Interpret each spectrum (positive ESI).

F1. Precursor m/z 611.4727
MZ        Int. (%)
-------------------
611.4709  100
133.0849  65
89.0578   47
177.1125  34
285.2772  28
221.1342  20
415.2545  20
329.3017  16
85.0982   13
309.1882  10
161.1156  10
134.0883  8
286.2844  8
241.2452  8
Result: Best ion formula, uncertain: C32H67O10+. This scan alone may not settle the call. Elutes at 10.0 min.

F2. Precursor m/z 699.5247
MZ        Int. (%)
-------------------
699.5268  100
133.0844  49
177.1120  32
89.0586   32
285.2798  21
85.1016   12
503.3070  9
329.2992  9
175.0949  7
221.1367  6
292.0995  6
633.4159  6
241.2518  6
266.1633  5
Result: Low-mass fragments fit 89.0586 C4H9O2+. Elutes at 9.9 min.

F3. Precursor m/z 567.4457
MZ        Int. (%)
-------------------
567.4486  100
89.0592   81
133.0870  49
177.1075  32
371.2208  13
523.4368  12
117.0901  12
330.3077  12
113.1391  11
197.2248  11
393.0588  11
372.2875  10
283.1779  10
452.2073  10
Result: Low-mass fragments fit 117.0901 C6H13O2+, 89.0592 C4H9O2+. Elutes at 10.0 min.

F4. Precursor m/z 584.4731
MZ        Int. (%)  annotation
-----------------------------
584.4720  100       C30H66NO9+ precursor
371.2265  66        C16H35O9+
133.0842  27        C6H13O3+
89.0570   16
177.1117  9         C8H17O4+
372.2277  9
567.4523  8
582.4514  6
367.1953  5
362.1892  4
327.2005  4         C14H31O8+
568.4448  4
144.0773  3
157.0695  3
Result: [M+NH4]+ of C30H62O9; a weak lead is CCCCCCCCCCCCCCOCCOCCOCCOCCOCCOCCOCCOCCO or something close to it. This scan alone may not settle the call. Elutes at 9.9 min.
Candidates for C30H62O9 [M+NH4]+, with the chance of each: CCCCCCCCCCCCCCOCCOCCOCCOCCOCCOCCOCCOCCO 62% | not listed 38%

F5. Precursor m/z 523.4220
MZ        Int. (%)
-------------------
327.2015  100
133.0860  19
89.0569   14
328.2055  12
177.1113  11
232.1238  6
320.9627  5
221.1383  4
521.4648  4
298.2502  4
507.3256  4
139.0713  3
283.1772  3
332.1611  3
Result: Best ion formula, uncertain: C28H59O8+. This scan alone may not settle the call. Elutes at 9.9 min.

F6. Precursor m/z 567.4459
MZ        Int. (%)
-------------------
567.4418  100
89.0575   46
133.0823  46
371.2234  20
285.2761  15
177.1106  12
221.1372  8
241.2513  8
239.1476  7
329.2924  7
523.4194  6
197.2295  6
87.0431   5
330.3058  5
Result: Composition C30H63O9+; not identified further. This ion alone may not settle the call. Elutes at 10.0 min.

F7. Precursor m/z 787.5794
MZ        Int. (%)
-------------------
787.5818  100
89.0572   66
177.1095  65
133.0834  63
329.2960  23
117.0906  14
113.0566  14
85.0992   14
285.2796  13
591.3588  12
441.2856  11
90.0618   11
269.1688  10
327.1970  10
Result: Low-mass fragments fit 117.0906 C6H13O2+. Elutes at 9.9 min.

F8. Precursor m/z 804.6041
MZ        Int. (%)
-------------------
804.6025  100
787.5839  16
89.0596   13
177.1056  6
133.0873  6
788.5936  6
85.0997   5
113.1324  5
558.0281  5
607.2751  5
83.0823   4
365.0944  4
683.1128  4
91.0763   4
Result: Low-mass fragments fit 113.1324 C8H17+, 89.0596 C4H9O2+. Elutes at 9.9 min.

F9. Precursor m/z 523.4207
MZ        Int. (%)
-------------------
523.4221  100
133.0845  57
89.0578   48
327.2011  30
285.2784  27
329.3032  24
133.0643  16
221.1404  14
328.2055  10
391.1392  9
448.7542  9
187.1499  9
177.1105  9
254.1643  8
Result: Not annotated. Elutes at 10.0 min.

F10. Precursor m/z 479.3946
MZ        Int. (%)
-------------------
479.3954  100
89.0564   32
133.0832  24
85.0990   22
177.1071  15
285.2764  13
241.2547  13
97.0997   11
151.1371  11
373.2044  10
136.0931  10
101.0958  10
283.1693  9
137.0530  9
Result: Low-mass fragments fit 101.0958 C6H13O+. Elutes at 10.1 min.

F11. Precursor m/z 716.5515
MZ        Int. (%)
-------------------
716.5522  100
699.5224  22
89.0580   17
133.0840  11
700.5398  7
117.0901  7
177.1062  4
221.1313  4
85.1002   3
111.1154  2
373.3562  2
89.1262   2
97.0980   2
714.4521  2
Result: Precursor loses NH3 to 699.5224. Low-mass fragments fit 117.0901 C6H13O2+, 111.1154 C8H15+, 85.1002 C6H13+. Elutes at 9.9 min.

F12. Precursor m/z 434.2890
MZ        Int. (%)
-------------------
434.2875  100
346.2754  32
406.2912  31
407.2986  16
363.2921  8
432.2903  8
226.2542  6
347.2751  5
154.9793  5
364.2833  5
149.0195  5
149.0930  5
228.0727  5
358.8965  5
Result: Best ion formula, uncertain: C25H40NO5+. This scan alone may not settle the call. Elutes at 10.1 min.

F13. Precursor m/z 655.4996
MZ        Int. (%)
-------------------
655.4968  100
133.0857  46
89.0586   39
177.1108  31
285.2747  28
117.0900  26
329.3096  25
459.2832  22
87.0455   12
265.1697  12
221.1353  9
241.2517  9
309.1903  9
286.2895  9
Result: Low-mass fragments fit 117.0900 C6H13O2+, 89.0586 C4H9O2+. Elutes at 10.0 min.

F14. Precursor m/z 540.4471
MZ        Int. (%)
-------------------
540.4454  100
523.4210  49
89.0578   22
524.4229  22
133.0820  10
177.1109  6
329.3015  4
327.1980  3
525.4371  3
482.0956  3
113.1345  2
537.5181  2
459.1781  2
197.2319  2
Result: Best ion formula, uncertain: C28H62NO8+. This ion alone may not settle the call. Elutes at 10.0 min.

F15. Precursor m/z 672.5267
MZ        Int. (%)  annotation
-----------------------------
672.5248  100       C34H74NO11+ precursor
655.4971  22        C34H71O11+ loss of NH3
133.0843  12        C6H13O3+
656.5089  12
89.0582   11        C4H9O2+
177.1137  6         C11H15NO+•
657.5055  5
85.0969   4
221.1387  3         C13H19NO2+•
113.1337  2
141.1633  2         C10H21+
125.1320  2         C9H17+
656.4580  1
329.3015  1         C20H41O3+
Result: Best ion formula, uncertain: C34H74NO11+. This scan alone may not settle the call. Elutes at 10.0 min.

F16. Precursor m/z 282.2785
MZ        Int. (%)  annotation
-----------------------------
282.2786  100       C18H36NO+ precursor
265.2508  11        C18H33O+ loss of NH3
247.2404  5         C18H31+ loss of H2O + NH3
97.1001   3         C7H13+
142.1229  2
266.2556  2
83.0842   2         C6H11+
100.0728  2
114.0889  2
149.1309  2         C11H17+
121.1003  2         C9H13+
81.0691   2         C6H9+
111.0789  2         C7H11O+
135.1147  2
Result: A weak lead: FA 18:1 amide, C18H35NO, [M+H]+. Elutes at 9.9 min.

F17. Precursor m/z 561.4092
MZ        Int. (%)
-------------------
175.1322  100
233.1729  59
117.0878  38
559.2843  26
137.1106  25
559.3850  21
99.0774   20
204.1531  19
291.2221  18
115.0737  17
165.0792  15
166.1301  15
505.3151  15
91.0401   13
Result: No confident match or formula. Elutes at 9.9 min.

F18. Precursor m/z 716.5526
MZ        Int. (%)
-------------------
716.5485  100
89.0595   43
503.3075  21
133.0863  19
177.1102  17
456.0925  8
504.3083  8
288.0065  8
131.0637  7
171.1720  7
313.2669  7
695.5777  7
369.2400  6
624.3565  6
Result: Best ion formula, uncertain: C36H78NO12+. This scan alone may not settle the call. Elutes at 9.8 min.

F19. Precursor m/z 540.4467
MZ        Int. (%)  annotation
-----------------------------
540.4427  100       C28H62NO8+ precursor
327.1994  90        C14H31O8+
89.0585   45
523.4174  16        C28H59O8+ loss of NH3
328.2027  12
177.1136  11
299.3057  10
133.0813  10
538.5378  10
282.2869  9
466.2557  8
366.9739  8
533.2613  7
537.5356  7
Result: C28H62NO8+; most likely C28H58O8 as [M+NH4]+. No structure assigned. Elutes at 9.9 min.
Candidates for C28H58O8 [M+NH4]+, with the chance of each: CCCCCCCCCCCCCCOCCOCCOCCOCCOCCOCCOCCO 38% | CCCCCCCCOCCOCCOCCOCCOCCOCCOCCOCCCCCC 3% | not listed 59%

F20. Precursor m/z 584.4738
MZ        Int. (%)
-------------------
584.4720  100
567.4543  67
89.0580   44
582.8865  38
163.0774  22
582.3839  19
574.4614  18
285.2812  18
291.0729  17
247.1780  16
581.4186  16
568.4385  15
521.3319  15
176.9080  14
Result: Best ion formula, uncertain: C30H66NO9+. This scan alone may not settle the call. Elutes at 10.0 min.

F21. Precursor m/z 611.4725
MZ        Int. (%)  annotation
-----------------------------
415.2518  100       C18H39O10+
89.0575   40
133.0854  35        C6H13O3+
416.2539  25
177.1043  12
371.2286  12
327.2016  11
177.1235  8
526.3320  7
583.4034  6
261.1007  6
89.0423   6
111.0782  5
137.0958  5         C9H13O+
Result: C32H67O10+; most likely C32H66O10 as [M+H]+. No structure assigned. This scan alone may not settle the call. Elutes at 9.8 min.
Candidates for C32H66O10 [M+H]+, with the chance of each: CCCCCCCCCCCCCCOCCOCCOCCOCCOCCOCCOCCOCCOCCO 28% | CCCCCCCCCCCCOCCCCOCCOCCOCCOCCOCCOCCOCCOCCO 4% | CCCCCCCCOCCOCCOCCOCCOCCOCCOCCOCCOCCOCCCCCC 4% | CC(C)(C)OCCCCCCCCCCCCOCCOCCOCCOCCOCCOCCOCCOCCO 3% | not listed 61%

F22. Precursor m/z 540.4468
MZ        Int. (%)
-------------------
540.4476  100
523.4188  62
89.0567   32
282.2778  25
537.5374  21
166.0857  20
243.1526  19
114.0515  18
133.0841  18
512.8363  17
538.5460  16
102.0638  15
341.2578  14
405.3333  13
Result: Precursor loses NH3 to 523.4188. Low-mass fragments fit 166.0857 C9H12NO2+. Elutes at 10.1 min.

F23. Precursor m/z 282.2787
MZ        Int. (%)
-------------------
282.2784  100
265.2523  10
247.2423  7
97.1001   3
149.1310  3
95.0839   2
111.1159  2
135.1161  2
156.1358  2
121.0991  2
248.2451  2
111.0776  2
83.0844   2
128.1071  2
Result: Composition C18H36NO+; not identified further. Elutes at 10.0 min.

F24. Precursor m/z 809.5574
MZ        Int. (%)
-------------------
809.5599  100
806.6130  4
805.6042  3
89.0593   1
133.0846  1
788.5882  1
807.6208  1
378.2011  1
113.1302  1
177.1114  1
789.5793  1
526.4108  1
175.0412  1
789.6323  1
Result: Low-mass fragments fit 89.0593 C4H9O2+. Elutes at 9.9 min.

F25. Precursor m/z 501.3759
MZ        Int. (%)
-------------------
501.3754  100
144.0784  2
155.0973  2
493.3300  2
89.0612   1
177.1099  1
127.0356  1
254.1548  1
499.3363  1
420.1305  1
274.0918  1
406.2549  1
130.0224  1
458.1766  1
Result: Best ion formula, uncertain: C26H54NaO7+. This ion alone may not settle the call. Elutes at 9.9 min.

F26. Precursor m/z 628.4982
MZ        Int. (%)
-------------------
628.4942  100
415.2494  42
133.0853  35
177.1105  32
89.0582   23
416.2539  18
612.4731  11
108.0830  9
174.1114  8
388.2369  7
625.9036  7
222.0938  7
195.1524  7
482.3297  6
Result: C32H70NO10+; most likely C32H66O10 as [M+NH4]+. No structure assigned. Elutes at 9.8 min.

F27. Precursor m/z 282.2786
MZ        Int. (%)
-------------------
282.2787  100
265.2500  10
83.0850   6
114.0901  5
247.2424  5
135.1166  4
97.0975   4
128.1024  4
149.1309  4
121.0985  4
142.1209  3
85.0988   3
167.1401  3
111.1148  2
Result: Composition C18H36NO+; not identified further. This scan alone may not settle the call. Elutes at 10.1 min.

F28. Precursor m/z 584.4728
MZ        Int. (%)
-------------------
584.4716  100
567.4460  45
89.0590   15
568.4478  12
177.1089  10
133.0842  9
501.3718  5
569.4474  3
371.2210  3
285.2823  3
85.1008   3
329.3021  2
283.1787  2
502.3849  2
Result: Best ion formula, uncertain: C30H66NO9+. This scan alone may not settle the call. Elutes at 10.0 min.

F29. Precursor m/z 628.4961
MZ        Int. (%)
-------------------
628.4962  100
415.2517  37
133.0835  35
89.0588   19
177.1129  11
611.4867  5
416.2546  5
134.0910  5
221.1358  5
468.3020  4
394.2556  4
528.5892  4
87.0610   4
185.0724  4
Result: Best ion formula, uncertain: C32H70NO10+. This scan alone may not settle the call. Elutes at 9.8 min.

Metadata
Source given for the study: Sediment community
MS platform: maXis
Material: sediment extract
Method: maXis
Study: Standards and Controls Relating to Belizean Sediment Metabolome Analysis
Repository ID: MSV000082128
